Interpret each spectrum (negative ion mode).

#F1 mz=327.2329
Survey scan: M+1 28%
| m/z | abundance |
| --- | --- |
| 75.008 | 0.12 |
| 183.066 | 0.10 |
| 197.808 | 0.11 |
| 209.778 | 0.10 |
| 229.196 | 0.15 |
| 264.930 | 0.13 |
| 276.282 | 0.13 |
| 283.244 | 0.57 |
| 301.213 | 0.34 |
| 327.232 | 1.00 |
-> Tentative composition C22H31O2-. This scan alone may not settle the call. It comes off at 13.1 min. Collision energy 25.

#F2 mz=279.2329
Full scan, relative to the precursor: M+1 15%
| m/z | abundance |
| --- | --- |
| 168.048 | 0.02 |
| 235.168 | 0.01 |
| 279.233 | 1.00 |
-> Composition C18H31O2-; not identified further. Possibly formed in the source. It comes off at 13.1 min. Collision energy 25.

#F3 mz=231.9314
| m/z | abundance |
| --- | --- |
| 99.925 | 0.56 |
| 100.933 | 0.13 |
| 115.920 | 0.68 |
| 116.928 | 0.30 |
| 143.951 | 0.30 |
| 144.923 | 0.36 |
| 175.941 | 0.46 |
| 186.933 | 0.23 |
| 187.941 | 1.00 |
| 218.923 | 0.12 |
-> Reads as inorganic or metal-containing ion. It comes off at 13.1 min. Collision energy 25.

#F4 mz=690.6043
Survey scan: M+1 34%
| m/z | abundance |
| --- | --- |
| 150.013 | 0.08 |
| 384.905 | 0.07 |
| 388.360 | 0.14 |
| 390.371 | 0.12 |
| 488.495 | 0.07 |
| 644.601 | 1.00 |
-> Composition C43H80NO5-; not identified further. It comes off at 13.1 min. Collision energy 25.

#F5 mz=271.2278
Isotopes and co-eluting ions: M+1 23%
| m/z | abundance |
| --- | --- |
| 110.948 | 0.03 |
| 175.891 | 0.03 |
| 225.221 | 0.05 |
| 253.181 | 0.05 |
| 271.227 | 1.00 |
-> Composition C16H31O3-; not identified further. It comes off at 13.1 min. Collision energy 25.

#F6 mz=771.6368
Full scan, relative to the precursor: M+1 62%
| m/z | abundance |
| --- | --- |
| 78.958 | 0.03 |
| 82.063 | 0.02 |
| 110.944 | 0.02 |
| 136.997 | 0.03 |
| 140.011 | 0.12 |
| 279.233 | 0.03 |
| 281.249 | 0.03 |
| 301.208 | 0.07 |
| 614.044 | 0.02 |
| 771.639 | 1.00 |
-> A weak lead: PE-Cer 42:1;O2, C44H89N2O6P, [M-H]-. This scan alone may not settle the call. It comes off at 13.1 min. Collision energy 25.
Assigned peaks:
- m/z 771.639 precursor
- m/z 281.249 C18H33O2-
- m/z 279.233 C18H31O2-
- m/z 140.011 C2H7NO4P-
- m/z 78.958 O3P-

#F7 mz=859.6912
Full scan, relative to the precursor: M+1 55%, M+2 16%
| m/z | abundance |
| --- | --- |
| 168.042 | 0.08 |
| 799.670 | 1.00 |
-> C48H96N2O8P-; most likely C47H95N2O6P as [M+HCOO]-. No structure assigned. It comes off at 13.1 min. Collision energy 25.
Assigned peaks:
- m/z 799.670 C46H92N2O6P- (C2H4O2 lost)
- m/z 168.042 C4H11NO4P-

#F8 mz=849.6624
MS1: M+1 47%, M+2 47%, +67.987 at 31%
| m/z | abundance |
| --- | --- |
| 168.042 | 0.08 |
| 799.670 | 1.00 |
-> Tentative composition C47H95ClN2O6P-. It comes off at 13.1 min. Collision energy 25.

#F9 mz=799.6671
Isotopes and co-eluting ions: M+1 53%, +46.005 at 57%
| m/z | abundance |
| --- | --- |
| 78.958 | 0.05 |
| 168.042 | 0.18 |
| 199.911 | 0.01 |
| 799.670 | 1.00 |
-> C46H92N2O6P-; most likely C46H93N2O6P as [M-H]-. No structure assigned. It comes off at 13.2 min. Collision energy 25.
Assigned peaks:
- m/z 799.670 precursor
- m/z 168.042 C4H11NO4P-

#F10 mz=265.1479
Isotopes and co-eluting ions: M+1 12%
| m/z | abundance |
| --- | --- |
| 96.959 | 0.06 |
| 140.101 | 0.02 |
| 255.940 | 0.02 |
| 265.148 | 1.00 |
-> Tentative composition C12H25O4S-. It comes off at 13.2 min. Collision energy 25.

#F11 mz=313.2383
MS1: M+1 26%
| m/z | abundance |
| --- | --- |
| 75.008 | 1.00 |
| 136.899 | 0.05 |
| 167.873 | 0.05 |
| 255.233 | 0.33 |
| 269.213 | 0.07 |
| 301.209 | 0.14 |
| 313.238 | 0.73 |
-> C18H33O4-; most likely C18H34O4 as [M-H]-. No structure assigned. It comes off at 13.2 min. Collision energy 25.

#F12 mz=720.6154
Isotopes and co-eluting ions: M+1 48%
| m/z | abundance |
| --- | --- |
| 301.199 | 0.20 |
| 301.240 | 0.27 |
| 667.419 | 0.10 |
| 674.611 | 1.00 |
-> Tentative composition C44H82NO6-. It comes off at 13.2 min. Collision energy 25.
Assigned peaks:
- m/z 674.611 C43H80NO4- (CH2O2 lost)

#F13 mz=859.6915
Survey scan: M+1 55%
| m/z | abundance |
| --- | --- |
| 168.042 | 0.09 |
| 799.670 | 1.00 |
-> C48H96N2O8P-; most likely C47H95N2O6P as [M+HCOO]-. No structure assigned. It comes off at 13.2 min. Collision energy 25.
Assigned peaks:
- m/z 799.670 C46H92N2O6P- (C2H4O2 lost)
- m/z 168.042 C4H11NO4P-

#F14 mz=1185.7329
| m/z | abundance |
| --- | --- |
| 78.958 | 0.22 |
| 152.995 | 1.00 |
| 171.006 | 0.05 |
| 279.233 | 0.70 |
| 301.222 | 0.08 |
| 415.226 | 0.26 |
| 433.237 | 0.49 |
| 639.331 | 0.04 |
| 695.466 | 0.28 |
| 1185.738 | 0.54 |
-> C63H111O16P2-; most likely C63H112O16P2 as [M-H]-. No structure assigned. Likely class: Glycerophospholipids. It comes off at 13.3 min. Collision energy 25.
Chance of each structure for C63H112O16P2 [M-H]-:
- CCCCCC=CCC=CCCCCCCCC(=O)OCC(O)COP(=O)(O)OCC(O)COP(=O)(O)OCC(COC(=O)CCCCCCCC=CCC=CCCCCC)OC(=O)CCCCCCCC=CCC=CCCCCC: 43%
- 1,2,2'-trilinoleoyl-,1'-monolysocardiolipin, CCCCCC=CCC=CCCCCCCCC(=O)OCC(COP(=O)(O)OCC(O)COP(=O)(O)OCC(CO)OC(=O)CCCCCCCC=CCC=CCCCCC)OC(=O)CCCCCCCC=CCC=CCCCCC: 15%
- something else: 42%
Assigned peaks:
- m/z 1185.738 precursor
- m/z 695.466 C39H68O8P-
- m/z 433.237 C28H33O4-
- m/z 415.226 C21H36O6P-
- m/z 279.233 C18H31O2-
- m/z 171.006 C3H8O6P-
- m/z 152.995 C3H6O5P-

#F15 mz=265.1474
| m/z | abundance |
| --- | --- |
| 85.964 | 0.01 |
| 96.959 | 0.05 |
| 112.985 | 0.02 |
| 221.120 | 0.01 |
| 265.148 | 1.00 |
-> Tentative composition C12H25O4S-. This scan alone may not settle the call. It comes off at 13.3 min. Collision energy 25.

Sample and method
Source: Mus musculus
Acquired on: Thermo Q Exactive Plus Orbitrap
Study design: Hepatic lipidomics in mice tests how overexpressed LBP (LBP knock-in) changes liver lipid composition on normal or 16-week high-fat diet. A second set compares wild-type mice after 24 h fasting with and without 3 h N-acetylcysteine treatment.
Sample: treatment: 24 h fasting, no NAC; method: negative mode, reversed phase C18; genotype: wild type; material: liver
Title: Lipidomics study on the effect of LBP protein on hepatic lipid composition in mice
